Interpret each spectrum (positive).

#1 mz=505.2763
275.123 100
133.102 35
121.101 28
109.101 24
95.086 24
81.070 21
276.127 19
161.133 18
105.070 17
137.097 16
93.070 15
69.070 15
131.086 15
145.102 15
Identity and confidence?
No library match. No formula scored well. Fragments with one fitting formula: 161.133 C12H17+, 145.102 C11H13+, 137.097 C9H13O+, 133.102 C10H13+, 131.086 C10H11+, 121.101 C9H13+, 109.101 C8H13+, 105.070 C8H9+, 95.086 C7H11+, 93.070 C7H9+, 81.070 C6H9+, 69.070 C5H9+. Elutes at 3.9 min.

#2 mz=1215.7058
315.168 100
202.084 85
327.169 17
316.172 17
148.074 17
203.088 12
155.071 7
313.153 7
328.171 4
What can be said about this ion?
Ion formula probably C66H96N8NaO12+. Elutes at 4.5 min.
Annotated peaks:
m/z 155.071 C8H11O3+
m/z 148.074 C7H11NNaO+
Ranked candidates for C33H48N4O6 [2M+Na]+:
Stercobilinogen, CCC1C(=O)NC(Cc2[nH]c(Cc3[nH]c(CC4NC(=O)C(C)C4CC)c(C)c3CCC(=O)O)c(CCC(=O)O)c2C)C1C 0.30
something else 0.70

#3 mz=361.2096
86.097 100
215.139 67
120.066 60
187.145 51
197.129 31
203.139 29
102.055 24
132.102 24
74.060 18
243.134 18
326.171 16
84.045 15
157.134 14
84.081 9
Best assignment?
[M+H]+ of C15H28N4O6; a weak lead is Leu-Gln-Thr, CC(C)CC(N)C(=O)NC(CCC(N)=O)C(=O)NC(C(=O)O)C(C)O or something close to it. Elutes at 0.6 min.
Annotated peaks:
m/z 326.171 C15H24N3O5+ loss of H2O + NH3
m/z 243.134 C11H19N2O4+
m/z 215.139 C10H19N2O3+
m/z 203.139 C9H19N2O3+
m/z 197.129 C10H17N2O2+
m/z 187.145 C9H19N2O2+
m/z 157.134 C8H17N2O+
m/z 132.102 C6H14NO2+
m/z 120.066 C4H10NO3+
m/z 102.055 C4H8NO2+
m/z 86.097 C5H12N+
m/z 84.081 C5H10N+
m/z 84.045 C4H6NO+
m/z 74.060 C3H8NO+
Ranked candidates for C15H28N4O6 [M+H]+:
Leu-Gln-Thr, CC(C)CC(N)C(=O)NC(CCC(N)=O)C(=O)NC(C(=O)O)C(C)O 0.32
Leu-Thr-Gln, CC(C)CC(N)C(=O)NC(C(=O)NC(CCC(N)=O)C(=O)O)C(C)O 0.05
Ile-Gln-Thr, CCC(C)C(N)C(=O)NC(CCC(N)=O)C(=O)NC(C(=O)O)C(C)O 0.05
something else 0.58

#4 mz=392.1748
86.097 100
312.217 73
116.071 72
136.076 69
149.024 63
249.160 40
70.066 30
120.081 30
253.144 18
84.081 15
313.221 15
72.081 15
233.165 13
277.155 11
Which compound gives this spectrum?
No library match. No formula scored well. Mass differences fit SO3 to 312.217. Fragments with one fitting formula: 136.076 C8H10NO+, 120.081 C8H10N+, 116.071 C5H10NO2+, 86.097 C5H12N+, 84.081 C5H10N+, 72.081 C4H10N+, 70.066 C4H8N+. Commonly read as 136.076 (tyrosine immonium), 120.081 (phenylalanine immonium), 86.097 (leucine or isoleucine immonium), though other structures fit. Elutes at 2.2 min.

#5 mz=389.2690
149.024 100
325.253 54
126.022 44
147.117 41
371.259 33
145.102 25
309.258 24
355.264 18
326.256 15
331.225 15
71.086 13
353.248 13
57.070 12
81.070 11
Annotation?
Likely formula C24H36O4 ([M+H]+, ion C24H37O4+). Class: Steroids and steroid derivatives. Elutes at 4.8 min.
Annotated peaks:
m/z 371.259 C24H35O3+ loss of H2O
m/z 353.248 C24H33O2+ loss of 2 H2O
m/z 325.253 C23H33O+ loss of CH2O2 + H2O
m/z 309.258 C23H33+ loss of CH4O4
m/z 149.024 C8H5O3+
m/z 147.117 C11H15+
m/z 145.102 C11H13+
m/z 81.070 C6H9+
m/z 71.086 C5H11+
m/z 57.070 C4H9+
Ranked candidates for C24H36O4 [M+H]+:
3,12-Diketocholanic acid, CC(CCC(=O)O)C1CCC2C3CCC4CC(=O)CCC4(C)C3CC(=O)C12C 0.46
7,12-Dioxo-5beta-cholan-24-oic acid, CC(CCC(=O)O)C1CCC2C3C(=O)CC4CCCCC4(C)C3CC(=O)C12C 0.04
something else 0.50

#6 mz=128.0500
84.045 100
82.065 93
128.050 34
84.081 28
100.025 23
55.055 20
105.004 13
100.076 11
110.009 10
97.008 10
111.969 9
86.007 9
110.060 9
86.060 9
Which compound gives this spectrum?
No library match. No formula scored well. Elutes at 2.5 min.

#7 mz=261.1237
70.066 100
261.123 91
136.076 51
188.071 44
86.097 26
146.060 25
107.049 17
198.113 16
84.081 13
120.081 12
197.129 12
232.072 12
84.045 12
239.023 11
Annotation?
[M+H]+ of C14H16N2O3; a weak lead is cyclo(tyrosyl-prolyl), O=C1NC(Cc2ccc(O)cc2)C(=O)N2CCCC12 or something close to it. Elutes at 1.5 min.
Annotated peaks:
m/z 261.123 C14H17N2O3+ (precursor)
m/z 188.071 C11H10NO2+ loss of C3H7NO
m/z 146.060 C9H8NO+
m/z 136.076 C8H10NO+
m/z 120.081 C8H10N+
m/z 107.049 C7H7O+
m/z 86.097 C5H12N+
m/z 84.081 C5H10N+
m/z 84.045 C4H6NO+
m/z 70.066 C4H8N+
Ranked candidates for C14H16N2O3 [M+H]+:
cyclo(tyrosyl-prolyl), O=C1NC(Cc2ccc(O)cc2)C(=O)N2CCCC12 0.55
O=C1NC2CCCN(C2=O)C1Cc1ccc(O)cc1 0.03
something else 0.42

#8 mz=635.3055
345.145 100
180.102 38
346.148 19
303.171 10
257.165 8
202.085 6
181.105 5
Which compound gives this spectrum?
Likely formula C34H42N4O8 ([M+H]+, ion C34H43N4O8+). Class: Tetrapyrroles and derivatives. Elutes at 4.2 min.
Annotated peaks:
m/z 345.145 C18H21N2O5+
m/z 303.171 C17H23N2O3+
m/z 257.165 C16H21N2O+
m/z 180.102 C10H14NO2+

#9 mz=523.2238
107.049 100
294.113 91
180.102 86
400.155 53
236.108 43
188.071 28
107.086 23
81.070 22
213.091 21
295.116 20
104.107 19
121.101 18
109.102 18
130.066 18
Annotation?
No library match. Ranked ion formulas (unconfirmed): C32H31N2O5+, score 0.39. Fragments with one fitting formula: 130.066 C9H8N+, 121.101 C9H13+, 109.102 C8H13+, 107.086 C8H11+, 107.049 C7H7O+, 104.107 C5H14NO+, 81.070 C6H9+. Commonly read as 130.066 (indole methylene), 104.107 (choline), though other structures fit. Elutes at 3.5 min.

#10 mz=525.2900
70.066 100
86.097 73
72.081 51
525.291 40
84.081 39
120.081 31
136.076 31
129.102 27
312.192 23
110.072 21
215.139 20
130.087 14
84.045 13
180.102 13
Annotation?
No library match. Ranked ion formulas (unconfirmed): C29H41N4O3S+, score 0.28. Fragments with one fitting formula: 136.076 C8H10NO+, 130.087 C6H12NO2+, 129.102 C6H13N2O+, 120.081 C8H10N+, 110.072 C5H8N3+, 86.097 C5H12N+, 84.081 C5H10N+, 84.045 C4H6NO+, 72.081 C4H10N+, 70.066 C4H8N+. Commonly read as 136.076 (tyrosine immonium), 120.081 (phenylalanine immonium), 110.072 (histidine immonium), though other structures fit. Elutes at 2.7 min.

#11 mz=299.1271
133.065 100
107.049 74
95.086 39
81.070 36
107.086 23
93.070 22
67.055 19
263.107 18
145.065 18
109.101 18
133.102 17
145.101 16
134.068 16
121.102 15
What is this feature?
Ion formula probably C18H19O4+. Elutes at 3.9 min.
Annotated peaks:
m/z 263.107 C18H15O2+ loss of 2 H2O
m/z 145.101 C11H13+
m/z 145.065 C10H9O+
m/z 133.102 C10H13+
m/z 133.065 C9H9O+
m/z 121.102 C9H13+
m/z 109.101 C8H13+
m/z 107.086 C8H11+
m/z 107.049 C7H7O+
m/z 95.086 C7H11+
m/z 93.070 C7H9+
m/z 81.070 C6H9+
m/z 67.055 C5H7+
Ranked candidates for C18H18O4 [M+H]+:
Enterolactone, O=C1OCC(Cc2cccc(O)c2)C1Cc1cccc(O)c1 0.10
something else 0.90

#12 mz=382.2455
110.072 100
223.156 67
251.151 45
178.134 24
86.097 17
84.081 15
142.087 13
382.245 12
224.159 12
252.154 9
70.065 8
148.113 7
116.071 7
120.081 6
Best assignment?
[M+H]+ of C18H31N5O4; a weak lead is CCC(C)C(NC(=O)C(Cc1cnc[nH]1)NC(=O)C(N)CC(C)C)C(=O)O or something close to it. Class: Polypeptides. Elutes at 1.4 min.
Annotated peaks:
m/z 382.245 C18H32N5O4+ (precursor)
m/z 251.151 C12H19N4O2+
m/z 223.156 C11H19N4O+
m/z 178.134 C10H16N3+
m/z 148.113 C10H14N+
m/z 142.087 C7H12NO2+
m/z 120.081 C8H10N+
m/z 116.071 C5H10NO2+
m/z 110.072 C5H8N3+
m/z 86.097 C5H12N+
m/z 84.081 C5H10N+
m/z 70.065 C4H8N+

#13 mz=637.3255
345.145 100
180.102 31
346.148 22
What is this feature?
Ion formula probably C34H45N4O8+. Elutes at 4.4 min.
Annotated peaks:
m/z 345.145 C18H21N2O5+
m/z 180.102 C10H14NO2+

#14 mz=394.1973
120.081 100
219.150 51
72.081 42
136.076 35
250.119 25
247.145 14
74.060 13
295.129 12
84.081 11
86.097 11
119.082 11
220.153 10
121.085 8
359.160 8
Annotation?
[M+H]+ of C19H27N3O6; a weak lead is Val-Phe-Glu, CC(C)C(N)C(=O)NC(Cc1ccccc1)C(=O)NC(CCC(=O)O)C(=O)O or something close to it. Elutes at 1.6 min.
Annotated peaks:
m/z 359.160 C19H23N2O5+ loss of H2O + NH3
m/z 295.129 C14H19N2O5+ loss of C5H9NO
m/z 250.119 C12H16N3O3+
m/z 247.145 C14H19N2O2+
m/z 219.150 C13H19N2O+
m/z 136.076 C8H10NO+
m/z 120.081 C8H10N+
m/z 119.082 C4H11N2O2+
m/z 86.097 C5H12N+
m/z 84.081 C5H10N+
m/z 74.060 C3H8NO+
m/z 72.081 C4H10N+
Ranked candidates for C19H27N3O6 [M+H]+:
Val-Phe-Glu, CC(C)C(N)C(=O)NC(Cc1ccccc1)C(=O)NC(CCC(=O)O)C(=O)O 0.53
something else 0.47

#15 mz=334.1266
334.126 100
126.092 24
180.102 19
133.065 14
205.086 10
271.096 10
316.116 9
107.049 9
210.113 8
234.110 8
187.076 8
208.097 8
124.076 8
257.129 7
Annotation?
Ion formula probably C15H21NNaO6+. Another ion of the same compound would help confirm this. Elutes at 3.0 min.
Annotated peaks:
m/z 334.126 C15H21NNaO6+ (precursor)
m/z 316.116 C15H19NNaO5+ loss of H2O
m/z 234.110 C11H17NNaO3+
m/z 210.113 C11H16NO3+
m/z 208.097 C11H14NO3+
m/z 205.086 C12H13O3+
m/z 187.076 C12H11O2+
m/z 180.102 C10H14NO2+
m/z 133.065 C9H9O+
m/z 126.092 C7H12NO+
m/z 124.076 C7H10NO+
m/z 107.049 C7H7O+

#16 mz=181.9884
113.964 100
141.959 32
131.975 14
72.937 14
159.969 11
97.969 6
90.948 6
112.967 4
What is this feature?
Reads as inorganic or metal-containing ion. Elutes at 0.2 min.

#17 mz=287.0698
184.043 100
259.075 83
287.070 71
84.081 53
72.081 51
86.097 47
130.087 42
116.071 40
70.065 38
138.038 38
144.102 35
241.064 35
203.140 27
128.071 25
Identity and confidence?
Ion formula probably C11H15N2O5S+. Elutes at 0.8 min.
Annotated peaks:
m/z 287.070 C11H15N2O5S+ (precursor)
m/z 259.075 C10H15N2O4S+ loss of CO
m/z 241.064 C10H13N2O3S+ loss of CH2O2
m/z 184.043 C8H10NO2S+
m/z 138.038 C7H8NS+
m/z 130.087 C6H12NO2+
m/z 128.071 C6H10NO2+
m/z 116.071 C5H10NO2+
m/z 86.097 C5H12N+
m/z 84.081 C5H10N+
m/z 72.081 C4H10N+
m/z 70.065 C4H8N+

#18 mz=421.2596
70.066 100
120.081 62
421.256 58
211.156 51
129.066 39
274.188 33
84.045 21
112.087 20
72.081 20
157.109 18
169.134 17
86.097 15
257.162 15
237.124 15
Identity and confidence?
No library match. No formula scored well. Fragments with one fitting formula: 169.134 C9H17N2O+, 157.109 C6H13N4O+, 129.066 C5H9N2O2+, 120.081 C8H10N+, 112.087 C5H10N3+, 86.097 C5H12N+, 84.045 C4H6NO+, 72.081 C4H10N+, 70.066 C4H8N+. Commonly read as 120.081 (phenylalanine immonium), 86.097 (leucine or isoleucine immonium), 84.045 (glutamate or glutamine fragment), though other structures fit. Elutes at 1.7 min.

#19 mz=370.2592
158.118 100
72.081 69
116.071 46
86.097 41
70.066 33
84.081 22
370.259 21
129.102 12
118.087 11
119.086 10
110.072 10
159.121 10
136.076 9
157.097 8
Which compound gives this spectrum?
Ion formula probably C20H36NO5+. Class: Carboxylic acids and derivatives. Elutes at 2.3 min.
Annotated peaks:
m/z 370.259 C20H36NO5+ (precursor)
m/z 158.118 C8H16NO2+
m/z 136.076 C8H10NO+
m/z 119.086 C9H11+
m/z 118.087 C5H12NO2+
m/z 116.071 C5H10NO2+
m/z 86.097 C5H12N+
m/z 84.081 C5H10N+
m/z 72.081 C4H10N+
m/z 70.066 C4H8N+

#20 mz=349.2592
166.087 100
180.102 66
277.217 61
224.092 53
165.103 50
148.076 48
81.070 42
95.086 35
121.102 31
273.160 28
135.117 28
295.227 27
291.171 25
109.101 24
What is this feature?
Ion formula probably C18H37O6+. This spectrum alone may not be enough to confirm it. Elutes at 3.2 min.

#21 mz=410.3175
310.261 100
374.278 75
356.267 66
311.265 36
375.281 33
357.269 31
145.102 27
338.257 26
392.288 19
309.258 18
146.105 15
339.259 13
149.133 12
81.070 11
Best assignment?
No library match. No formula scored well. Fragments with one fitting formula: 149.133 C11H17+, 145.102 C11H13+, 81.070 C6H9+. Elutes at 4.7 min.

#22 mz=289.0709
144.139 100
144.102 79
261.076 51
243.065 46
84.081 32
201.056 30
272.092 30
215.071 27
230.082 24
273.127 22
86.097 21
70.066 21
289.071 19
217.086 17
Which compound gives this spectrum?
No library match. No formula scored well. Mass differences fit CO to 261.076, CH2O2 to 243.065, C2H2O3 to 215.071. Fragments with one fitting formula: 144.102 C7H14NO2+, 86.097 C5H12N+, 84.081 C5H10N+, 70.066 C4H8N+. Commonly read as 86.097 (leucine or isoleucine immonium), 84.081 (lysine or pipecolate immonium), 70.066 (proline immonium), though other structures fit. Elutes at 1.4 min.

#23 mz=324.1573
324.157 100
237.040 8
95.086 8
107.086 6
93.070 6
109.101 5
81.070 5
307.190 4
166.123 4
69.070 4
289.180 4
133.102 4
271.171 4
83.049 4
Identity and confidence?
Likely formula C18H23NO3 ([M+Na]+, ion C18H23NNaO3+). Another ion of the same compound would help confirm this. Elutes at 4.0 min.
Annotated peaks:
m/z 324.157 C18H23NNaO3+ (precursor)
m/z 271.171 C18H23O2+ loss of NNaO
m/z 166.123 C10H16NO+
m/z 133.102 C10H13+
m/z 109.101 C8H13+
m/z 107.086 C8H11+
m/z 95.086 C7H11+
m/z 93.070 C7H9+
m/z 83.049 C5H7O+
m/z 81.070 C6H9+
m/z 69.070 C5H9+

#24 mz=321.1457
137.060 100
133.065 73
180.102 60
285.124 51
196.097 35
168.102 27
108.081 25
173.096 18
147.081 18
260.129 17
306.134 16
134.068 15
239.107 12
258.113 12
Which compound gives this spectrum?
Ion formula probably C16H21N2O5+. A better scan would help confirm this. Elutes at 3.0 min.
Annotated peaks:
m/z 285.124 C16H17N2O3+ loss of 2 H2O
m/z 260.129 C15H18NO3+ loss of CH3NO2
m/z 258.113 C15H16NO3+ loss of CH5NO2
m/z 196.097 C10H14NO3+
m/z 180.102 C10H14NO2+
m/z 173.096 C12H13O+
m/z 168.102 C9H14NO2+
m/z 147.081 C10H11O+
m/z 137.060 C8H9O2+
m/z 133.065 C9H9O+
m/z 108.081 C7H10N+

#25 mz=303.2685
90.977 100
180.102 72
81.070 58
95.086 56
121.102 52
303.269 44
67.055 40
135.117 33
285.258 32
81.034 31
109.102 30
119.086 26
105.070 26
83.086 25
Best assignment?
Composition C21H35O+; not identified further. Elutes at 4.9 min.
Annotated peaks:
m/z 303.269 C21H35O+ (precursor)
m/z 285.258 C21H33+ loss of H2O
m/z 135.117 C10H15+
m/z 121.102 C9H13+
m/z 119.086 C9H11+
m/z 109.102 C8H13+
m/z 105.070 C8H9+
m/z 95.086 C7H11+
m/z 83.086 C6H11+
m/z 81.070 C6H9+
m/z 81.034 C5H5O+
m/z 67.055 C5H7+

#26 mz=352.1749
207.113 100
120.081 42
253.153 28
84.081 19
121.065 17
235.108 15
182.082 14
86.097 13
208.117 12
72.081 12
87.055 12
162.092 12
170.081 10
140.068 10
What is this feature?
Ion formula probably C18H26NO6+. Elutes at 2.4 min.

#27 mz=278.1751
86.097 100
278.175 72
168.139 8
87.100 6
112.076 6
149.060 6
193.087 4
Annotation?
[M+H]+ of C16H23NO3, probably O=C(CCCCc1ccc(O)c(O)c1)N1CCCCC1. Class: Piperidines. Elutes at 3.7 min.
Annotated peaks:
m/z 278.175 C16H24NO3+ (precursor)
m/z 193.087 C11H13O3+ (piece *C(=O)CCCCc1ccc(O)c(O)c1)
m/z 168.139 C10H18NO+ (piece *CCCCC(=O)N1CCCCC1)
m/z 149.060 C9H9O2+
m/z 112.076 C6H10NO+ (piece *C(=O)N1CCCCC1)
m/z 86.097 C5H12N+ (piece *N1CCCCC1)
Ranked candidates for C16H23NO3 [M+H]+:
O=C(CCCCc1ccc(O)c(O)c1)N1CCCCC1 0.80
something else 0.20

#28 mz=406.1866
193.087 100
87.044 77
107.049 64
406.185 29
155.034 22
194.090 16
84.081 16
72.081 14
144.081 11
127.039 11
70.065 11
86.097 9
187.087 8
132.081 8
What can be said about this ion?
Ion formula probably C21H28NO7+. Elutes at 1.5 min.
Annotated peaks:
m/z 406.185 C21H28NO7+ (precursor)
m/z 193.087 C11H13O3+
m/z 155.034 C7H7O4+
m/z 144.081 C10H10N+
m/z 132.081 C9H10N+
m/z 127.039 C6H7O3+
m/z 107.049 C7H7O+
m/z 87.044 C4H7O2+
m/z 86.097 C5H12N+
m/z 84.081 C5H10N+
m/z 72.081 C4H10N+
m/z 70.065 C4H8N+

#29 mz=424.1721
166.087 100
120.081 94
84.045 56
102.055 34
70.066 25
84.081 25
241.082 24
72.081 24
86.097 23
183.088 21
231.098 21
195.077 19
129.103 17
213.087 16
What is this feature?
[M+H]+ of C19H25N3O8; a weak lead is Glu-Glu-Phe, NC(CCC(=O)O)C(=O)NC(CCC(=O)O)C(=O)NC(Cc1ccccc1)C(=O)O or something close to it. Elutes at 2.0 min.
Annotated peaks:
m/z 241.082 C10H13N2O5+
m/z 231.098 C9H15N2O5+
m/z 213.087 C9H13N2O4+
m/z 195.077 C9H11N2O3+
m/z 166.087 C9H12NO2+
m/z 129.103 C6H13N2O+
m/z 120.081 C8H10N+
m/z 102.055 C4H8NO2+
m/z 86.097 C5H12N+
m/z 84.081 C5H10N+
m/z 84.045 C4H6NO+
m/z 72.081 C4H10N+
m/z 70.066 C4H8N+
Ranked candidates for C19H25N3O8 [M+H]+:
Glu-Glu-Phe, NC(CCC(=O)O)C(=O)NC(CCC(=O)O)C(=O)NC(Cc1ccccc1)C(=O)O 0.64
something else 0.36

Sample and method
Species: Homo sapiens
Instrument: Q Exactive
Material: feces
Method: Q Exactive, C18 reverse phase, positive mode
Material form: lyophilized
Treatment: omnivore diet
Extract: methanol-water (1:1)
Data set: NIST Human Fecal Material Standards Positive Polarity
